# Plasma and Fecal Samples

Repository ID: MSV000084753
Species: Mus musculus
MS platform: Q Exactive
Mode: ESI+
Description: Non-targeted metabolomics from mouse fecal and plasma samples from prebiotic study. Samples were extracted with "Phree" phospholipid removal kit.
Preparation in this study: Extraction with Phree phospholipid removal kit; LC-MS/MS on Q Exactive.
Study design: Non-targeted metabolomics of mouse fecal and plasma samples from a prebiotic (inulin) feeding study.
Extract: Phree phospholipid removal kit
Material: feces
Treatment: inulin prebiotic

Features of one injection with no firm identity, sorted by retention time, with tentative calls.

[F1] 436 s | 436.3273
81.070:46[C6H9+] 99.081:45[C6H11O+] 125.096:57[C8H13O+] 149.133:51[C11H17+] 159.117:54[C12H15+] 173.117:65[C9H17O3+] 177.127:69[C12H17O+] 195.138:56[C12H19O2+] 203.128:60[C10H19O4+] 277.216:100
What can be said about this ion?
C22H46NO7+; most likely C22H42O7 as [M+NH4]+. No structure assigned.

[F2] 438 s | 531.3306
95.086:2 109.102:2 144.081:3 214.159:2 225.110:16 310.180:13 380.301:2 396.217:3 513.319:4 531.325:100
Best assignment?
By mass alone: 144.081 C10H10N+, 109.102 C8H13+, 95.086 C7H11+. Formula: undetermined. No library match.

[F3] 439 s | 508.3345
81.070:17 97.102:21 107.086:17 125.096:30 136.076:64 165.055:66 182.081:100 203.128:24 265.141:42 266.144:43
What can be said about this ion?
By mass alone: 136.076 C8H10NO+, 125.096 C8H13O+, 107.086 C8H11+, 97.102 C7H13+, 81.070 C6H9+. Formula: undetermined. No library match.

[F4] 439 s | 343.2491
81.071:22[C6H9+] 95.086:21[C7H11+] 109.102:18[C8H13+] 121.101:19[C9H13+] 153.091:14[C9H13O2+] 275.201:64[C18H27O2+ loss of CH8O3] 283.063:15 293.211:100[C18H29O3+ loss of CH6O2] 308.295:30 325.322:23
What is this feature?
C19H35O5+; most likely C19H34O5 as [M+H]+. No structure assigned.
Structure candidates for C19H34O5 [M+H]+, most likely first: 13-Hydroxy-9-methoxy-10-oxo-11-octadecenoic acid, CCCCCC(O)C=CC(=O)C(CCCCCCCC(=O)O)OC: 9% | something else: 91%

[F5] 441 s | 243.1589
81.070:13[C6H9+] 105.070:11[C8H9+] 119.086:10[C9H11+] 123.117:12[C9H15+] 147.117:73[C11H15+ loss of C2H8O4] 157.101:13[C12H13+ loss of CH10O4] 165.127:35[C11H17O+ loss of C2H6O3] 175.112:19[C12H15O+ loss of CH8O3] 193.122:14[C12H17O2+ loss of CH6O2] 229.143:100[C12H21O4+ loss of CH2]
Identity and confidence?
A weak lead: FA 12:2;O2 methyl ester, C13H22O4, [M+H]+.

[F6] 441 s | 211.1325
81.070:46[C6H9+] 91.055:26[C7H7+] 105.070:33[C8H9+] 119.086:36[C9H11+ loss of C3H8O3] 121.101:21[C9H13+ loss of C3H6O3] 123.117:27[C9H15+ loss of C3H4O3] 147.117:100[C11H15+ loss of CH2O2 + H2O] 157.101:30[C12H13+ loss of 3 H2O] 165.127:23[C11H17O+ loss of CH2O2] 175.112:26[C12H15O+ loss of 2 H2O]
Annotation?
A weak lead: FA 12:2;O2, C12H20O4, [M+H-H2O]+.

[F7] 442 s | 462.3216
136.062:5 272.201:10[C18H26NO+] 290.211:100[C18H28NO2+] 462.320:11[C27H44NO5+ precursor]
Best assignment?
C27H44NO5+; most likely C27H43NO5 as [M+H]+. No structure assigned. Class: Steroids and steroid derivatives. A better scan would help confirm this.

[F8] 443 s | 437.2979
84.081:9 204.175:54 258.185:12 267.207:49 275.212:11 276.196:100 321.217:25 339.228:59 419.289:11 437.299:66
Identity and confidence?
Mass differences fit H2O to 419.289. By mass alone: 84.081 C5H10N+. Formula: undetermined. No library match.

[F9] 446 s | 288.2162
81.070:54[C6H9+] 83.086:34[C6H11+] 84.081:100[C5H10N+] 105.070:35[C8H9+] 121.102:36[C9H13+] 122.105:24 167.034:35 229.144:30[C12H21O4+ loss of C3H9N] 243.226:84 274.173:51
Best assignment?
Tentative composition C15H30NO4+. A better scan would help confirm this.

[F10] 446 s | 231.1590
81.071:12[C6H9+] 93.070:17[C7H9+] 95.086:13[C7H11+] 97.065:20[C6H9O+] 107.086:20[C8H11+] 135.117:100[C10H15+ loss of C2H8O4] 145.101:12[C11H13+ loss of CH10O4] 153.127:73[C10H17O+ loss of C2H6O3] 163.112:22[C11H15O+ loss of CH8O3] 231.159:51[C12H23O4+ precursor]
What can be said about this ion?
Tentatively 11-methoxy-11-oxoundecanoic acid, COC(=O)CCCCCCCCCC(=O)O or a related isomer (C12H22O4, [M+H]+).
Structure candidates for C12H22O4 [M+H]+, most likely first: 11-methoxy-11-oxoundecanoic acid, COC(=O)CCCCCCCCCC(=O)O: 17% | Dodecanedioic acid, O=C(O)CCCCCCCCCCC(=O)O: 13% | something else: 70%

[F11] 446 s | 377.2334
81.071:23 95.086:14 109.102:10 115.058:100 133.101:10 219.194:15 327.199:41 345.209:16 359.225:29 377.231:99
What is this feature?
Tentative composition C22H33O5+. A better scan would help confirm this.

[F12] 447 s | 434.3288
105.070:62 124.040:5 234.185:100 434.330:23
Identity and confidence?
By mass alone: 105.070 C8H9+. Candidate ion formulas, none certain: C23H48NO4S+ (score 0.29, explains 88%). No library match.

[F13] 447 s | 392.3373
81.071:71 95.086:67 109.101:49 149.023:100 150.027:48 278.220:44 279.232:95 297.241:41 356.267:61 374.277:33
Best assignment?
By mass alone: 109.101 C8H13+, 95.086 C7H11+, 81.071 C6H9+. Formula: undetermined. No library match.

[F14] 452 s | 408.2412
97.102:31[C7H13+] 99.081:32[C6H11O+] 125.096:47[C8H13O+] 151.112:26[C10H15O+] 161.133:21[C12H17+] 179.143:31[C12H19O+] 189.112:22[C9H17O4+] 203.128:53[C10H19O4+] 277.216:100[C18H29O2+] 309.242:30[C19H33O3+ loss of H5NO3S]
Best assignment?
Tentative composition C19H38NO6S+. A better scan would help confirm this.

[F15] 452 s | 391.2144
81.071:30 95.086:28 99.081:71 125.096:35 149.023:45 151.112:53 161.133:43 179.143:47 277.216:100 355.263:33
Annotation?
By mass alone: 161.133 C12H17+, 151.112 C10H15O+, 125.096 C8H13O+, 99.081 C6H11O+, 95.086 C7H11+, 81.071 C6H9+. Candidate ion formulas, none certain: C21H32N2O3P+ (score 0.14, explains 91%). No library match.

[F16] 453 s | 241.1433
83.050:26[C5H7O+] 111.044:89[C6H7O2+] 111.081:23[C7H11O+] 135.117:35[C10H15+] 153.127:75[C10H17O+ loss of C3H4O3] 163.112:88[C11H15O+ loss of C2H6O3] 181.122:100[C11H17O2+ loss of C2H4O2] 191.107:79[C12H15O2+ loss of CH6O2] 209.117:27[C12H17O3+ loss of CH4O] 227.128:69[C12H19O4+ loss of CH2]
Which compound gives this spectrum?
C13H21O4+; most likely C13H20O4 as [M+H]+. No structure assigned.
Structure candidates for C13H20O4 [M+H]+, most likely first: methyl 7-(3-hydroxy-5-oxocyclopenten-1-yl)heptanoate, COC(=O)CCCCCCC1=CC(O)CC1=O: 9% | methyl 7-(2,5-dioxocyclopentyl)heptanoate, COC(=O)CCCCCCC1C(=O)CCC1=O: 9% | methyl 7-(2-methyl-5-oxo-2H-furan-4-yl)heptanoate, COC(=O)CCCCCCC1=CC(C)OC1=O: 4% | methyl 7-(4-hydroxy-5-oxocyclopenten-1-yl)heptanoate, COC(=O)CCCCCCC1=CCC(O)C1=O: 4% | something else: 74%

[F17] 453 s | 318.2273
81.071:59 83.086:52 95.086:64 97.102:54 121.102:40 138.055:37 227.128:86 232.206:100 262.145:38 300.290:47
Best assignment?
By mass alone: 121.102 C9H13+, 97.102 C7H13+, 95.086 C7H11+, 83.086 C6H11+, 81.071 C6H9+. Candidate ion formulas, none certain: C16H32NO5+ (score 0.45, explains 65%). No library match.

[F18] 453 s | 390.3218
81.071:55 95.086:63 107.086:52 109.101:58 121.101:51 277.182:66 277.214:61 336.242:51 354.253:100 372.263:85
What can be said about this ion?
By mass alone: 121.101 C9H13+, 109.101 C8H13+, 107.086 C8H11+, 95.086 C7H11+, 81.071 C6H9+. Formula: undetermined. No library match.

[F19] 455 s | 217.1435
79.055:6[C6H7+] 83.086:15[C6H11+] 93.070:6[C7H9+] 97.102:65[C7H13+] 107.086:28[C8H11+] 125.096:100[C8H13O+ loss of C3H8O3] 135.081:24[C9H11O+ loss of C2H10O3] 153.091:22[C9H13O2+ loss of C2H8O2] 157.122:9[C9H17O2+ loss of C2H4O2] 203.128:63[C10H19O4+ loss of CH2]
Best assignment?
Likely Dimethyl azelate, COC(=O)CCCCCCCC(=O)OC (C11H20O4, [M+H]+). Class: Fatty Acyls.
Structure candidates for C11H20O4 [M+H]+, most likely first: Dimethyl azelate, COC(=O)CCCCCCCC(=O)OC: 71% | 10-Methoxy-10-oxodecanoic acid, COC(=O)CCCCCCCCC(=O)O: 4% | something else: 25%

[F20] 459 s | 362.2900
97.102:22[C7H13+] 107.086:15[C8H11+] 109.102:65[C8H13+] 125.096:35[C8H13O+] 155.107:69[C9H15O2+] 173.117:100[C9H17O3+] 187.133:78[C10H19O3+] 203.128:34[C10H19O4+] 277.216:46[C18H29O2+ loss of CH11NO3] 309.243:14[C19H33O3+ loss of 2 H2O + NH3]
What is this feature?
C19H40NO5+; most likely C19H36O5 as [M+NH4]+. No structure assigned. Class: Fatty Acyls.

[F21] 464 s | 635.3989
445.315:5 462.322:7 463.325:20 563.377:56[C27H56NaO10+ loss of C3H4O2] 635.399:100[C30H60NaO12+ precursor]
What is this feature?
C30H60NaO12+; most likely C30H60O12 as [M+Na]+. No structure assigned. This ion alone may not settle the call.

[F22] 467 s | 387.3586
81.070:16[C6H9+] 95.086:19[C7H11+] 147.117:22[C11H15+] 159.117:31[C12H15+] 161.133:25[C12H17+] 337.253:26 352.321:100[C22H42NO2+ loss of H2O + NH3] 369.279:72 369.348:92[C22H45N2O2+ loss of H2O] 387.358:71[C22H47N2O3+ precursor]
Best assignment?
C22H47N2O3+; most likely C22H46N2O3 as [M+H]+. No structure assigned.

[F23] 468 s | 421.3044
81.070:11[C6H9+] 111.081:13[C7H11O+] 114.092:29[C6H12NO+] 131.118:19[C6H15N2O+] 147.080:14[C10H11O+] 175.075:15[C11H11O2+] 245.190:10[C17H25O+] 273.185:17[C18H25O2+] 344.258:16[C22H34NO2+ loss of C2H7NO2] 403.295:100[C24H39N2O3+ loss of H2O]
Annotation?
C24H41N2O4+; most likely C24H40N2O4 as [M+H]+. No structure assigned.

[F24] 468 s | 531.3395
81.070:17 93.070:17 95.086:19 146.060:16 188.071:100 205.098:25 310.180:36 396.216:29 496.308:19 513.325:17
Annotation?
By mass alone: 95.086 C7H11+, 93.070 C7H9+, 81.070 C6H9+. Formula: undetermined. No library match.

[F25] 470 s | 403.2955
81.071:14[C6H9+] 95.086:11[C7H11+] 109.102:9[C8H13+] 114.092:23[C6H12NO+] 131.118:16[C6H15N2O+] 147.080:12[C10H11O+] 175.075:12[C11H11O2+] 273.185:13[C18H25O2+] 344.258:11[C22H34NO2+ loss of C2H5NO] 403.294:100[C24H39N2O3+ precursor]
Which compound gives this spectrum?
Tentative composition C24H39N2O3+. This ion alone may not settle the call.

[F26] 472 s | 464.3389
105.070:50[C8H9+] 129.070:4[C10H9+] 134.097:4[C9H12N+] 137.046:15 164.107:100[C10H14NO+] 264.196:36[C16H26NO2+] 350.233:5[C20H32NO4+] 428.317:4[C27H42NO3+ loss of 2 H2O] 432.271:5 464.340:31[C27H46NO5+ precursor]
Which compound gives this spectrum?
Tentative composition C27H46NO5+. A better scan would help confirm this.

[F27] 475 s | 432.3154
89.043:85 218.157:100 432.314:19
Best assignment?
Candidate ion formulas, none certain: C23H46NO4S+ (score 0.19, explains 81%). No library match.

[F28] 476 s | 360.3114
81.070:85[C6H9+] 93.070:40[C7H9+] 95.086:86[C7H11+] 109.102:59[C8H13+] 121.101:42[C9H13+] 173.117:42[C9H17O3+] 275.200:62 279.232:100[C18H31O2+ loss of C2H11NO2] 297.242:45[C18H33O3+ loss of C2H9NO] 307.226:41
Annotation?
Tentative composition C20H42NO4+.

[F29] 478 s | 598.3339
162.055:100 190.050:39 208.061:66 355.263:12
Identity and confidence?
Candidate ion formulas, none certain: C27H53NO11P+ (score 0.59, explains 100%); C32H49NNaO8+ (score 0.16, explains 100%). If right, neutral C27H52NO11P, [M+H]+. Under C27H53NO11P+: main product ions: 355.263 C24H35O2+, 208.061 C10H10NO4+, 190.050 C10H8NO3+, 162.055 C9H8NO2+. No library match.

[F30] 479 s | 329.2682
81.071:93[C6H9+] 95.086:85[C7H11+] 109.102:40[C8H13+] 113.096:32[C7H13O+] 121.101:32[C9H13+] 123.117:32[C9H15+] 133.101:28[C10H13+] 261.221:36[C18H29O+ loss of CH8O3] 279.232:100[C18H31O2+ loss of CH6O2] 293.249:31[C19H33O2+ loss of 2 H2O]
What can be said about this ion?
A weak lead: FA 18:1;O2 methyl ester, C19H36O4, [M+H]+.

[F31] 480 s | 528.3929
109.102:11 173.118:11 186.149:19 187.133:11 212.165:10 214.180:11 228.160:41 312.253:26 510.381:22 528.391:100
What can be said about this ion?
By mass alone: 173.118 C9H17O3+, 109.102 C8H13+. Formula: undetermined. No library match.

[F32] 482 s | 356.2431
95.086:27[C7H11+] 116.107:53[C6H14NO+] 154.123:40[C9H16NO+] 170.191:47[C11H24N+] 172.133:36[C9H18NO2+] 186.149:56[C10H20NO2+] 214.181:73[C12H24NO2+] 282.207:32[C16H28NO3+ loss of C3H6O2] 324.217:100[C18H30NO4+ loss of CH4O] 356.243:78[C19H34NO5+ precursor]
Annotation?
C19H34NO5+; most likely C19H33NO5 as [M+H]+. No structure assigned.

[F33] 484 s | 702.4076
86.097:9[C5H12N+] 116.071:7[C5H10NO2+] 158.118:5[C8H16NO2+] 287.175:15[C17H23N2O2+] 333.181:100[C18H25N2O4+] 474.260:10[C25H36N3O6+]
Identity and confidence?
C36H56N5O9+; most likely C36H55N5O9 as [M+H]+. No structure assigned. A better scan would help confirm this.

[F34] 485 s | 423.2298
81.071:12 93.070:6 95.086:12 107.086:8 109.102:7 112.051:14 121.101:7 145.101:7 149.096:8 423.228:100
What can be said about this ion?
By mass alone: 149.096 C10H13O+, 145.101 C11H13+, 121.101 C9H13+, 109.102 C8H13+, 107.086 C8H11+, 95.086 C7H11+, 93.070 C7H9+, 81.071 C6H9+. Formula: undetermined. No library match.
